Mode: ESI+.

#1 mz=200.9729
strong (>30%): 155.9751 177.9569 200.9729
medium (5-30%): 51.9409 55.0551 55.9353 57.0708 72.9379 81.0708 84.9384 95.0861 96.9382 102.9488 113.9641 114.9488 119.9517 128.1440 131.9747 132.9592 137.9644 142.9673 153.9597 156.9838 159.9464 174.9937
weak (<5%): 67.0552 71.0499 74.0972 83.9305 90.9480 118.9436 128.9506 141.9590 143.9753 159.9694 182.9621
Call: Likely inorganic or metal-containing ion. (p = 0.80). Retention time: 0.1 min.

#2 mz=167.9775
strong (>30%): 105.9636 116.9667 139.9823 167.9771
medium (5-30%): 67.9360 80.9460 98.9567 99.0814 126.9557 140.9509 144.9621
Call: Likely inorganic or metal-containing ion. (p = 0.80). Retention time: 0.6 min.

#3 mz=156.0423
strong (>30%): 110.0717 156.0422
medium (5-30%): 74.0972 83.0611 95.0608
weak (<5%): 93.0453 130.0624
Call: Ion formula probably C5H11KNO2+. Another ion of the same compound would help confirm this. Some main peaks are unassigned, so the spectrum may be mixed. Retention time: 0.8 min.

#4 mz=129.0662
strong (>30%): 55.0553 [C4H7+ (CH2N2O2 lost)] 58.0661 [C3H8N+ (C2HNO2 lost)] 84.0451 [C4H6NO+ (CH3NO lost)] 86.0607 [C4H8NO+ (HNCO lost)] 97.0082 129.0661 [C5H9N2O2+ (precursor)]
medium (5-30%): 55.0188 [C3H3O+ (C2H6N2O lost)] 56.0139 [C2H2NO+ (C3H7NO lost)] 56.0502 [C3H6N+ (C2H3NO2 lost)] 68.9977 [C3HO2+ (C2H8N2 lost)] 69.0208 69.0342 [C4H5O+ (CH4N2O lost)] 69.0708 72.0452 [C3H6NO+ (C2H3NO lost)] 73.0768 [C3H9N2+ (C2O2 lost)] 83.0494 83.0861 84.0813 101.1077
Call: Tentatively 5,6-dihydro thymine, CC1CNC(=O)NC1=O (C5H8N2O2, [M+H]+). (p = 0.63). Retention time: 1.7 min.
Possible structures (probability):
  5,6-dihydro thymine, CC1CNC(=O)NC1=O as [M+H]+ (63%)
  beta-Ureidoisobutyric acid, CC(CNC(N)=O)C(=O)O as [M+H-H2O]+ (19%)
  other (18%)

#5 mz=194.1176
strong (>30%): 58.0658 [C3H8N+] 135.0440 [C8H7O2+ (C3H9N lost)] 194.1173 [C11H16NO2+ (precursor)]
medium (5-30%): 82.0632 82.9344 107.0497 [C7H7O+ (C4H9NO lost)] 118.9544 141.9709 149.0602 [C9H9O2+ (C2H7N lost)] 170.9734
Call: Tentatively (4-carboxyphenyl)methyl-trimethylazanium, C[N+](C)(C)Cc1ccc(C(=O)O)cc1 (C11H16NO2, [M]+). (p = 0.55). Retention time: 2.8 min.
Possible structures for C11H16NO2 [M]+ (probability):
  (4-carboxyphenyl)methyl-trimethylazanium, C[N+](C)(C)Cc1ccc(C(=O)O)cc1 (55%)
  (3-carboxyphenyl)methyl-trimethylazanium, C[N+](C)(C)Cc1cccc(C(=O)O)c1 (6%)
  other (39%)

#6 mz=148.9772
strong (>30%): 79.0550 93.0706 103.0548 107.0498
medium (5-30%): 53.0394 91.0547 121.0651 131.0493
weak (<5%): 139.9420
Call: Unknown. Retention time: 3.5 min.

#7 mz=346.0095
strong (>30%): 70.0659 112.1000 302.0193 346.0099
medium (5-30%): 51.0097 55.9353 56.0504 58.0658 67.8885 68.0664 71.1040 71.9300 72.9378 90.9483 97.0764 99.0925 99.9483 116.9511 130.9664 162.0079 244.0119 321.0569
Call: Probably not a sample metabolite as such: iron adduct ion, FeC10H14N2O8+. (p = 0.67). Retention time: 5.8 min.

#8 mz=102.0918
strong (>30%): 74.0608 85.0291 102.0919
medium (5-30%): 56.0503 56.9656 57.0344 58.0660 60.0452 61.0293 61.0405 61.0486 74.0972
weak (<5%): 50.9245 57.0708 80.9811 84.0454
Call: Composition C5H12NO+; not identified further. Retention time: 7.0 min.

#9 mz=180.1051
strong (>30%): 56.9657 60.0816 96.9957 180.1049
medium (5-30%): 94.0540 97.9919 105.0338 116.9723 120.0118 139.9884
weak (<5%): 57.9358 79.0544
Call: No annotation. Retention time: 8.0 min.

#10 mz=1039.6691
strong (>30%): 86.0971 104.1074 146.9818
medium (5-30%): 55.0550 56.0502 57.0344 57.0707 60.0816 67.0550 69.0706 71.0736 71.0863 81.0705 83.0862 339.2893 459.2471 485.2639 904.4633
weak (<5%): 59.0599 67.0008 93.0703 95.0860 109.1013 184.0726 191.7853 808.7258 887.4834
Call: Unknown. Retention time: 11.0 min.

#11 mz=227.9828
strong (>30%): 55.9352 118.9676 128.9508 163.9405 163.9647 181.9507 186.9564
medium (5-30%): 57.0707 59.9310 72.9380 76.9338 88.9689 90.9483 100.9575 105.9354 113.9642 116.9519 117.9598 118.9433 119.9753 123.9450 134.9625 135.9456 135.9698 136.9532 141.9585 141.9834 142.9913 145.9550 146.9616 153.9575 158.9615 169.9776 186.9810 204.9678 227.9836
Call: Likely inorganic or metal-containing ion. (p = 0.80). Retention time: 12.3 min.

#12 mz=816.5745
strong (>30%): 86.0971 [C5H12N+] 184.0735 [C5H15NO4P+]
medium (5-30%): 60.0816 [C3H10N+] 71.0737 104.1076 [C5H14NO+] 125.0001 [C2H6O4P+] 816.5759 [C44H83NO10P+ (precursor)]
weak (<5%): 98.9847 [H4O4P+]
Call: Ion formula probably C44H83NO10P+. Class: Glycerophospholipids. (p = 0.81). Retention time: 13.3 min.

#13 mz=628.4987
strong (>30%): 57.0707 [C4H9+] 71.0863 [C5H11+] 89.0603 [C4H9O2+] 628.5009 [C32H70NO10+ (precursor)]
medium (5-30%): 55.0552 [C4H7+] 69.0706 [C5H9+] 73.0291 [C3H5O2+] 73.0655 [C4H9O+] 83.0863 [C6H11+] 85.1016 [C6H13+] 87.0448 [C4H7O2+] 91.0583 133.0860 [C6H13O3+] 371.1021 611.4764 [C32H67O10+ (NH3 lost)]
weak (<5%): 53.0030 73.0474 80.9753 177.0205 201.2503 223.0652 225.0446 382.0693 406.1425 547.8247
Call: [M+NH4]+ of C32H66O10; a weak lead is CCCCCCCCCCCCCCOCCOCCOCCOCCOCCOCCOCCOCCOCCO or something close to it. Class: Organooxygen compounds. (p = 0.53). Retention time: 14.1 min.
Possible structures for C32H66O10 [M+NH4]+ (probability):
  CCCCCCCCCCCCCCOCCOCCOCCOCCOCCOCCOCCOCCOCCO (53%)
  CCCCCCCCCCCCOCCCCOCCOCCOCCOCCOCCOCCOCCOCCO (3%)
  other (44%)

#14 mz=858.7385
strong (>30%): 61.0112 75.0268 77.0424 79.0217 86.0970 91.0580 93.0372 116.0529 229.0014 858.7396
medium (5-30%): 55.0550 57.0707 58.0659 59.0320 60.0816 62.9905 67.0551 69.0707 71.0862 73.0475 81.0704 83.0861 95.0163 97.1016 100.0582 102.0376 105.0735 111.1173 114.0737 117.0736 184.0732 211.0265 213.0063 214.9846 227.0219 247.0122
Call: Unknown. Retention time: 14.1 min.

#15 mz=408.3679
strong (>30%): 57.0707 [C4H9+] 71.0863 [C5H11+] 89.0603 391.3416
medium (5-30%): 85.1019 [C6H13+] 133.0861 195.1228 [C8H19O5+]
weak (<5%): 69.0707 [C5H9+] 408.3661 [C22H50NO5+ (precursor)]
Call: Composition C22H50NO5+; not identified further. Class: Organooxygen compounds. (p = 0.96). Retention time: 14.2 min.

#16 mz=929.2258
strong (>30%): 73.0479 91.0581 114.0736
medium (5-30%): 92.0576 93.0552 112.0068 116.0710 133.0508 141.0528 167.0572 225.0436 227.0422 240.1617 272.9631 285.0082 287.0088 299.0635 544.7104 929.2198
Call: No confident match or formula. Retention time: 14.4 min.

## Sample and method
Instrument: Q Exactive
Preparation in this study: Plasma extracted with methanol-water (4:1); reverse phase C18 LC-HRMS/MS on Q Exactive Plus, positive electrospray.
Method: C18 positive, Q Exactive Plus
Run type: pooled QC
Data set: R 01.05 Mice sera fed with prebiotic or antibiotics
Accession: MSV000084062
